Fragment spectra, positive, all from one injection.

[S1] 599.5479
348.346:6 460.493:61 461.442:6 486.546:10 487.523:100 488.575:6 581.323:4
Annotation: Reads as inorganic or metal-containing ion. (p = 0.80). Eluted at 13.1 min.

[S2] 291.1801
102.129:5 109.101:6[C8H13+ (C6H14O6 lost)] 113.081:4 117.054:100[C5H9O3+ (C9H18O3 lost)] 121.000:7 122.025:4 179.055:10[C6H11O6+ (C8H16 lost)] 220.982:5 249.184:33 264.102:5 273.182:8 279.307:5
Annotation: Tentative composition C14H27O6+. This ion alone may not settle the call. (p = 0.69). Eluted at 12.7 min.

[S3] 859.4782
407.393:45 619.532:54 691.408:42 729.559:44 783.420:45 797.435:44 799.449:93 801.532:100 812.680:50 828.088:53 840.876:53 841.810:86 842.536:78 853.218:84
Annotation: Tentative composition C42H71N2O16+. This ion alone may not settle the call. Much of the strong signal is not assigned to this ion. Eluted at 11.6 min.

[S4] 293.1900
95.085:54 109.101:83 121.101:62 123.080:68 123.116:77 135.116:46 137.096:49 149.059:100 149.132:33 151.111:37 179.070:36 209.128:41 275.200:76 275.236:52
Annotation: Small ions: 149.132 C11H17+, 135.116 C10H15+, 123.116 C9H15+, 123.080 C8H11O+, 121.101 C9H13+, 109.101 C8H13+, 95.085 C7H11+. Eluted at 12.5 min.

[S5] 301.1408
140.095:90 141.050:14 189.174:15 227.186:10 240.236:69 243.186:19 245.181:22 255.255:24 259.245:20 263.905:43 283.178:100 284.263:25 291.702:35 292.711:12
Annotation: Tentative composition C16H22NaO4+. This ion alone may not settle the call. Much of the strong signal is not assigned to this ion. Eluted at 11.6 min.

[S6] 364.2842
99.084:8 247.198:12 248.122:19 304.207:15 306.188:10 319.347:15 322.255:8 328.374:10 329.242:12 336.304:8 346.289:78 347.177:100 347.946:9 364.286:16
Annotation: Tentative composition C22H38NO3+. Much of the strong signal is not assigned to this ion. Eluted at 12.8 min.

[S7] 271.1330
121.028:21[C7H5O2+ (C10H14O lost)] 149.059:100[C9H9O2+ (piece *C(=O)c1ccc(OCC)cc1)] 243.101:6[C15H15O3+ (C2H4 lost)] 271.132:78[precursor]
Annotation: [M+H]+ of C17H18O3, probably bis(4-ethoxyphenyl)methanone, CCOc1ccc(C(=O)c2ccc(OCC)cc2)cc1. Class: Benzene and substituted derivatives. (p = 0.75). Eluted at 11.7 min.
Chance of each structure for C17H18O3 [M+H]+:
  bis(4-ethoxyphenyl)methanone, CCOc1ccc(C(=O)c2ccc(OCC)cc2)cc1 (0.75)
  bis(3-ethyl-4-hydroxyphenyl)methanone, CCc1cc(C(=O)c2ccc(O)c(CC)c2)ccc1O (0.03)
  other (0.22)

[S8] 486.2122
100.112:6 133.085:10[C6H13O3+] 140.143:23 149.023:34[C8H5O3+] 199.075:6[C13H11O2+] 217.086:18[C13H13O3+] 235.096:36[C13H15O4+] 303.158:5[C18H23O4+ (C8H9NO4 lost)] 347.291:4 374.303:6 383.112:93[C21H19O7+ (C5H13NO lost)] 401.119:4 469.185:100[C26H29O8+ (NH3 lost)] 486.216:5[precursor]
Annotation: Tentative composition C26H32NO8+. (p = 0.79). Eluted at 13.0 min.

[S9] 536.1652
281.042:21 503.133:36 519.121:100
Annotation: Reads as siloxane background ion. This scan alone may not settle the call. (p = 0.93). Eluted at 11.7 min.

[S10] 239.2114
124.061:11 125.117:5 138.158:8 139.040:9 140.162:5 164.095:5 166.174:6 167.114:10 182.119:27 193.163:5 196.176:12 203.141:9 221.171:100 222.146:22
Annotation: Ion formula C14H27N2O+; adduct and structure open. This scan alone may not settle the call. Much of the strong signal is not assigned to this ion. Eluted at 12.8 min.

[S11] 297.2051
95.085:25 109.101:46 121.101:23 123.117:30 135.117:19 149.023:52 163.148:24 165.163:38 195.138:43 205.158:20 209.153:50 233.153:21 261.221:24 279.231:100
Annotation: Losses from the precursor: C5H8O4 to 165.163. Small ions: 165.163 C12H21+, 163.148 C12H19+, 135.117 C10H15+, 123.117 C9H15+, 121.101 C9H13+, 109.101 C8H13+, 95.085 C7H11+. Eluted at 12.9 min.

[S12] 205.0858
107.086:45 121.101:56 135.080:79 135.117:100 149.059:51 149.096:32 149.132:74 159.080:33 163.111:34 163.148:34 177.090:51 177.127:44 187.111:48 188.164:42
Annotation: Ion formula C12H13O3+; adduct and structure open. Eluted at 12.4 min.

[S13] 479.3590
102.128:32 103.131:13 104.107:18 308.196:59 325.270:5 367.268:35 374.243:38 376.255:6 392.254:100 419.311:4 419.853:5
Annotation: Small ions: 104.107 C5H14NO+, 102.128 C6H16N+. Possible markers: 104.107 (choline). Tentative formulas, best first: C26H47N4O4+ 0.22. Eluted at 11.8 min.

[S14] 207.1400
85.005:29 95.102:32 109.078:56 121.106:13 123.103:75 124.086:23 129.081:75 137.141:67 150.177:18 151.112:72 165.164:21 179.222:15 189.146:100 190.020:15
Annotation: Small ions: 151.112 C10H15O+. Eluted at 12.1 min.

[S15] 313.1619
99.092:6 113.057:88[C4H10NaO2+] 149.059:6[C9H9O2+ (C5H17NaO4 lost)] 201.037:100[C6H10NaO6+ (C8H16 lost)] 213.109:60[C9H18NaO4+ (C5H8O2 lost)] 257.099:89[C10H18NaO6+ (C4H8 lost)] 313.160:25[precursor]
Annotation: Likely formula C14H26O6 ([M+Na]+, ion C14H26NaO6+). (p = 0.74). Eluted at 12.4 min.
Chance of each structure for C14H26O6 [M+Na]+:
  CC(C)(C)OC(=O)OCCCCOC(=O)OC(C)(C)C (in silico) (0.14)
  other (0.86)

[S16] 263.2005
123.117:10[C9H15+ (C8H12O2 lost)] 135.080:25[C9H11O+ (C8H16O lost)] 149.059:7[C9H9O2+ (C8H18 lost)] 149.096:14[C10H13O+ (C7H14O lost)] 151.075:14[C9H11O2+ (C8H16 lost)] 175.112:33[C12H15O+ (C5H12O lost)] 179.106:17[C11H15O2+ (C6H12 lost)] 189.127:8[C13H17O+ (C4H10O lost)] 193.122:7[C12H17O2+ (C5H10 lost)] 219.138:10[C14H19O2+ (C3H8 lost)] 235.133:39 245.153:13 245.190:8[C17H25O+ (H2O lost)] 263.200:100[precursor]
Annotation: Tentative composition C17H27O2+. (p = 0.89). Eluted at 12.0 min.

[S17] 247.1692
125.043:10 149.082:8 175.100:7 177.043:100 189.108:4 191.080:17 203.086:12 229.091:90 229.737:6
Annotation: Ion formula C16H23O2+; adduct and structure open. This scan alone may not settle the call. Much of the strong signal is not assigned to this ion. Eluted at 13.0 min.

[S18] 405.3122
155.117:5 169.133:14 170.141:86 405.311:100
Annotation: Tentative formulas, best first: C24H41N2O3+ 0.36. Eluted at 12.5 min.

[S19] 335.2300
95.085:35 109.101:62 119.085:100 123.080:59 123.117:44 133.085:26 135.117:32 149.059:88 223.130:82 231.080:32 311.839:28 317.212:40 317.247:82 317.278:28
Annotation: Small ions: 135.117 C10H15+, 123.117 C9H15+, 119.085 C9H11+, 109.101 C8H13+, 95.085 C7H11+. Eluted at 12.9 min.

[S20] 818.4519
101.060:10[C5H9O2+] 111.044:36[C6H7O2+] 129.055:38[C6H9O3+] 147.065:8[C6H11O4+] 183.101:40[C10H15O3+] 201.112:100[C10H17O4+] 255.159:21[C14H23O4+] 311.148:6[C16H23O6+] 329.159:14[C16H25O7+] 383.206:7[C20H31O7+] 401.217:25[C20H33O8+]
Annotation: [M+NH4]+ of C40H64O16; best candidate, uncertain: O=C1CCCCC(=O)OCCCCOC(=O)CCCCC(=O)OCCCCOC(=O)CCCCC(=O)OCCCCOC(=O)CCCCC(=O)OCCCCO1. (p = 0.61). Eluted at 11.4 min.
Chance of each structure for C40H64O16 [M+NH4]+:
  O=C1CCCCC(=O)OCCCCOC(=O)CCCCC(=O)OCCCCOC(=O)CCCCC(=O)OCCCCOC(=O)CCCCC(=O)OCCCCO1 (0.61)
  other (0.39)

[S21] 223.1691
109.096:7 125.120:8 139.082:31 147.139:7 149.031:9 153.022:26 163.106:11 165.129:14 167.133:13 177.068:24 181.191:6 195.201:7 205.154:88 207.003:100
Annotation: Tentative composition C14H23O2+. The call may need more than this one scan. Much of the strong signal is not assigned to this ion. Eluted at 13.0 min.

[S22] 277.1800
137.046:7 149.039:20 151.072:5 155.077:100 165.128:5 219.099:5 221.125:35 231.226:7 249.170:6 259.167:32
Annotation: Ion formula C17H25O3+; adduct and structure open. This scan alone may not settle the call. Much of the strong signal is not assigned to this ion. Eluted at 12.2 min.

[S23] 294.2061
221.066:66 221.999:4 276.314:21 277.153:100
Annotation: Ion formula C17H28NO3+; adduct and structure open. This scan alone may not settle the call. Much of the strong signal is not assigned to this ion. Eluted at 12.4 min.

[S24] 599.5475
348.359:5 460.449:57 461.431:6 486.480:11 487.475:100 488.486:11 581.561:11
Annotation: Tentative formulas, best first: C39H71N2O2+ 0.08. Eluted at 12.1 min.

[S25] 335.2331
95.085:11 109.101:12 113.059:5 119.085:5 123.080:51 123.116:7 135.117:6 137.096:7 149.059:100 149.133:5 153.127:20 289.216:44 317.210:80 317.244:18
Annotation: Small ions: 149.133 C11H17+, 135.117 C10H15+, 123.116 C9H15+, 123.080 C8H11O+, 119.085 C9H11+, 109.101 C8H13+, 95.085 C7H11+. Eluted at 11.5 min.

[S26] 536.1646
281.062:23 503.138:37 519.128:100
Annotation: Reads as siloxane background ion. This scan alone may not settle the call. (p = 0.93). Eluted at 12.6 min.

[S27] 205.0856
107.085:4[C8H11+ (C4H2O3 lost)] 109.101:5 121.101:8[C9H13+ (C3O3 lost)] 135.080:10[C9H11O+ (C3H2O2 lost)] 135.117:13 149.059:16[C9H9O2+ (C3H4O lost)] 149.095:6[C10H13O+ (C2O2 lost)] 149.132:10 163.111:4 177.054:24[C10H9O3+ (C2H4 lost)] 177.091:16[C11H13O2+ (CO lost)] 177.127:12 187.111:4 205.086:100[precursor]
Annotation: Tentative composition C12H13O3+. (p = 0.62). Eluted at 11.2 min.
Chance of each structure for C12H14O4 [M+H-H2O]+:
  4-(4-ethoxyphenyl)-4-oxobutanoic acid, CCOc1ccc(C(=O)CCC(=O)O)cc1 (0.17)
  other (0.83)

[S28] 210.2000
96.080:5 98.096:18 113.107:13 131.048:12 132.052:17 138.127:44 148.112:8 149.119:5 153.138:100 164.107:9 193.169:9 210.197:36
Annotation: Unknown. Eluted at 11.6 min.

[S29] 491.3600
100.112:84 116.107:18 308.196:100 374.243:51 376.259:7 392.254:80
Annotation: Small ions: 116.107 C6H14NO+, 100.112 C6H14N+. Eluted at 11.1 min.

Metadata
Organism or sample type: Homo sapiens
MS platform: LTQ Orbitrap Velos
Sample metadata: treatment: icMERS-CoV infection; method: lipidomics, positive mode, LTQ Orbitrap Velos, HSS T3 column; time: 0 h; extract: MPLEx chloroform/methanol, organic phase; material: primary human airway epithelial cells
Title: Primary human airway epithelial cells lipidome response to an icMERS coronavirus
